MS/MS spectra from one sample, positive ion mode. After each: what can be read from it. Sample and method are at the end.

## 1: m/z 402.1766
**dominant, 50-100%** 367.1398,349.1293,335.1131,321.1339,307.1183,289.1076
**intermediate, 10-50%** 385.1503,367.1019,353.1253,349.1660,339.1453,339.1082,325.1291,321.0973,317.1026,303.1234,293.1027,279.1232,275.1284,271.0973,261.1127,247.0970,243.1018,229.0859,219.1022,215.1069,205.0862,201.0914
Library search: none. No formula scored well. Observed at 4.6 min.

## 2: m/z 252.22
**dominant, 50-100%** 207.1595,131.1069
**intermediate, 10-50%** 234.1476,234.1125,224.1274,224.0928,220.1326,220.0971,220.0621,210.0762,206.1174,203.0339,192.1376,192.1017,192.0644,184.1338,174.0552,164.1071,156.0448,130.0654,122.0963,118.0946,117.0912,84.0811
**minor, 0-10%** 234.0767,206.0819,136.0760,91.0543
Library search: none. No formula scored well. Observed at 4.6 min.

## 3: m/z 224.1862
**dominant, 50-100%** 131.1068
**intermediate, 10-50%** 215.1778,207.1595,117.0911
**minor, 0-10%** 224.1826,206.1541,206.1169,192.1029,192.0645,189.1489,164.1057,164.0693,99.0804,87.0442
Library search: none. No formula scored well. Observed at 4.6 min.

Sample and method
Source given for the study: environmental samples
Acquired on: Q Exactive
Preparation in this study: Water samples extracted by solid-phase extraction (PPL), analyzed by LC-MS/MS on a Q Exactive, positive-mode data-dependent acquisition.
Extract: solid-phase extraction (PPL)
Setting: coral reef, Moorea
Material: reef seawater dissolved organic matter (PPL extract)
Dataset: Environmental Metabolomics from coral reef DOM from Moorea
